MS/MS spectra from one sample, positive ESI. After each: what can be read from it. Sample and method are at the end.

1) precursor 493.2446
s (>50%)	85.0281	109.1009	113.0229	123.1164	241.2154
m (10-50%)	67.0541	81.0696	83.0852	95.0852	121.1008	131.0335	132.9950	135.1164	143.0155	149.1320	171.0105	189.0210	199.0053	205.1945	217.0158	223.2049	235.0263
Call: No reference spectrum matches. Ranked ion formulas (unconfirmed): C23H41O9S+ (score 0.15, explains 100%). By mass alone: 149.1320 C11H17+, 135.1164 C10H15+, 131.0335 C5H7O4+, 123.1164 C9H15+, 113.0229 C5H5O3+, 109.1009 C8H13+, 95.0852 C7H11+, 85.0281 C4H5O2+, 83.0852 C6H11+, 81.0696 C6H9+, 67.0541 C5H7+. Retention time: 285 s.

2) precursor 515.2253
s (>50%)	515.2262 [C28H35O9+ (precursor)]
m (10-50%)	275.0188 [C13H7O7+]
w (<10%)	109.0281 [C6H5O2+]	144.9921	153.0152	163.0719	263.1976	276.0223	387.2132	388.2167	393.2236	497.2139
Call: Best ion formula, uncertain: C28H35O9+. This scan alone may not settle the call. Retention time: 286 s.

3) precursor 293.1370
s (>50%)	207.1010 [C12H15O3+ (loss of C4H6O2)]
m (10-50%)	189.0904 [C12H13O2+]	257.0802
w (<10%)	69.0340 [C4H5O+]	161.0956 [C11H13O+]	208.1045	275.1258
Call: Ion C16H21O5+, likely [M+H]+ of C16H20O5; structure open. Retention time: 286 s.

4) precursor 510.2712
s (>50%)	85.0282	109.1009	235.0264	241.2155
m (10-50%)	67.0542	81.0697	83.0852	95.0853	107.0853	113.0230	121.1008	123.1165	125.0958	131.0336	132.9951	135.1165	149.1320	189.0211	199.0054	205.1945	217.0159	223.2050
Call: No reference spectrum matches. Ranked ion formulas (unconfirmed): C23H44NO9S+ (score 0.33, explains 100%). By mass alone: 149.1320 C11H17+, 135.1165 C10H15+, 131.0336 C5H7O4+, 125.0958 C8H13O+, 123.1165 C9H15+, 113.0230 C5H5O3+, 109.1009 C8H13+, 107.0853 C8H11+, 95.0853 C7H11+, 85.0282 C4H5O2+, 83.0852 C6H11+, 81.0697 C6H9+, 67.0542 C5H7+. Retention time: 286 s.

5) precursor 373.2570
s (>50%)	81.0697 [C6H9+]	95.0853 [C7H11+]	97.0282 [C5H5O2+]	109.1009 [C8H13+]
m (10-50%)	67.0542 [C5H7+]	69.0334 [C4H5O+]	69.0698 [C5H9+]	79.0540 [C6H7+]	83.0853 [C6H11+]	93.0696 [C7H9+]	97.1009 [C7H13+]	107.0852 [C8H11+]	115.0387 [C5H7O3+]	119.0853 [C9H11+]	121.1009	123.1164 [C9H15+]	133.1008 [C10H13+]	135.1164 [C10H15+]	147.1165 [C11H15+]	149.1320 [C11H17+]	217.1946	319.2253 [C20H31O3+ (loss of 3 H2O)]
Call: Ion C20H37O6+, likely [M+H]+ of C20H36O6; structure open. Retention time: 286 s.

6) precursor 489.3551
s (>50%)	125.0958 [C8H13O+]	127.1114 [C8H15O+]	392.0652	448.1264
m (10-50%)	71.0490 [C4H7O+]	81.0697 [C6H9+]	93.0697 [C7H9+]	95.0853 [C7H11+]	107.0852 [C8H11+]	109.1009 [C8H13+]	119.0851 [C9H11+]	121.1008	133.1008 [C10H13+]	135.1165 [C10H15+]	145.1008 [C11H13+]	147.1164 [C11H15+]	153.0905 [C9H13O2+]	155.1061 [C9H15O2+]	159.1163 [C12H15+]	173.1320 [C13H17+]	336.0024	457.2209
Call: Composition C30H49O5+; not identified further. Retention time: 287 s.

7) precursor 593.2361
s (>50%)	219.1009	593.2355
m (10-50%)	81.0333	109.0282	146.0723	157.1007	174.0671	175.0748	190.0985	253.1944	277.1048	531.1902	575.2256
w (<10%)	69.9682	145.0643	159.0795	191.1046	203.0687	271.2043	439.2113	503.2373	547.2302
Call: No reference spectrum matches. Formula: undetermined. Losses from the precursor: H2O to 575.2256, CH2O2 to 547.2302. By mass alone: 159.0795 C11H11O+, 157.1007 C12H13+, 109.0282 C6H5O2+, 81.0333 C5H5O+. Retention time: 287 s.

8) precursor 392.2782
s (>50%)	149.0229 [C8H5O3+]	329.2101 [C21H29O3+ (loss of C2H9NO)]
m (10-50%)	71.0854 [C5H11+]	311.1992 [C21H27O2+ (loss of C2H11NO2)]	330.2134
w (<10%)	57.0700 [C4H9+]	95.0852 [C7H11+]	125.0957 [C8H13O+]	150.0261	167.0333 [C8H7O4+]	223.1474	265.1941 [C20H25+]	293.1889 [C21H25O+ (loss of C2H13NO3)]	302.1723	392.2783 [C23H38NO4+ (precursor)]
Call: Best ion formula, uncertain: C23H38NO4+. Retention time: 287 s.

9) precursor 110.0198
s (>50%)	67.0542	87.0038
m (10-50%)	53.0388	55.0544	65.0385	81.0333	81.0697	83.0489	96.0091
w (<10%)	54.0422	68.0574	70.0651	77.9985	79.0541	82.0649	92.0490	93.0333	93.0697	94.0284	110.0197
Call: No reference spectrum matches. Formula: undetermined. By mass alone: 65.0385 C5H5+. Retention time: 287 s.

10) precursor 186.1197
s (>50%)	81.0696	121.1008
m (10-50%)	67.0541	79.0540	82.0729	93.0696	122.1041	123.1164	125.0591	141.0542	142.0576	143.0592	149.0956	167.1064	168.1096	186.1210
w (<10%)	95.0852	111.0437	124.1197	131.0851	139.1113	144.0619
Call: Ion C10H17O3+, likely [M+H]+ of C10H16O3; structure open. What was isolated is the M+1 isotope of that ion. Retention time: 288 s.

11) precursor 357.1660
s (>50%)	357.1661 [C19H26NaO5+ (precursor)]
m (10-50%)	177.0517 [C8H10NaO3+]	203.1037 [C11H16NaO2+]	252.1587
w (<10%)	62.0601	97.1009 [C7H13+]	125.0958 [C8H13O+]	178.0551	204.1071	224.1639	270.1692	341.2060
Call: Best ion formula, uncertain: C19H26NaO5+. Retention time: 289 s.

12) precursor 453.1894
s (>50%)	79.0540 [C6H7+]	107.0488 [C7H7O+]	107.0852 [C8H11+]	135.0800 [C9H11O+]
m (10-50%)	91.0539 [C7H7+]	93.0696 [C7H9+]	105.0696 [C8H9+]	133.1008 [C10H13+]	161.0956 [C11H13O+]	179.1061 [C11H15O2+]	275.0904 [C15H15O5+]	453.1893 [C26H29O7+ (precursor)]
w (<10%)	55.0180 [C3H3O+]	95.0489 [C6H7O+]	108.0885	117.0695 [C9H9+]	119.0489 [C8H7O+]	119.0852 [C9H11+]	231.0645 [C13H11O4+]	381.1678 [C23H25O5+ (loss of C3H4O2)]
Call: Best ion formula, uncertain: C26H29O7+. Retention time: 289 s.

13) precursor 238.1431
s (>50%)	178.1221 [C11H16NO+ (loss of C2H4O2)]	238.1430 [C13H20NO3+ (precursor)]
m (10-50%)	198.1119 [C10H16NO3+ (loss of C3H4)]	201.1632
w (<10%)	95.0852 [C7H11+]	109.1009 [C8H13+]	153.0905 [C9H13O2+ (loss of C4H7NO)]	161.1319 [C12H17+ (loss of CH3NO3)]	179.1257	191.1788	219.1737
Call: Best ion formula, uncertain: C13H20NO3+. Retention time: 292 s.

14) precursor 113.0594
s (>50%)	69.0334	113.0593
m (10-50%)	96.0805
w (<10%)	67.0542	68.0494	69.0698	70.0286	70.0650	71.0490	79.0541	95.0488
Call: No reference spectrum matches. Formula: undetermined. By mass alone: 79.0541 C6H7+, 71.0490 C4H7O+, 70.0286 C3H4NO+, 69.0698 C5H9+, 69.0334 C4H5O+, 67.0542 C5H7+. Retention time: 293 s.

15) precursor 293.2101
s (>50%)	257.0799	293.2111 [C18H29O3+ (precursor)]
m (10-50%)	67.0541 [C5H7+]	81.0696 [C6H9+]	93.0696 [C7H9+]	95.0488 [C6H7O+]	95.0852 [C7H11+]	107.0853 [C8H11+]	109.1009 [C8H13+]	119.0852 [C9H11+]	121.1009	145.1008 [C11H13+]	149.0956 [C10H13O+]	151.1112 [C10H15O+]	163.1112 [C11H15O+]	189.0906	207.1009 [C12H15O3+ (loss of C6H14)]	223.1317 [C13H19O3+ (loss of C5H10)]	229.0851	275.0909	275.2001 [C18H27O2+ (loss of H2O)]
w (<10%)	258.0830
Call: Composition C18H29O3+; not identified further. Retention time: 293 s.

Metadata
Sample origin: Alternaria
Instrument: Q Exactive
Method: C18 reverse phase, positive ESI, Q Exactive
Time: 3 weeks
Extract: ethyl acetate
Material: fungal culture extract
Dataset: Chemical and Genetic Fungal Diversity
Repository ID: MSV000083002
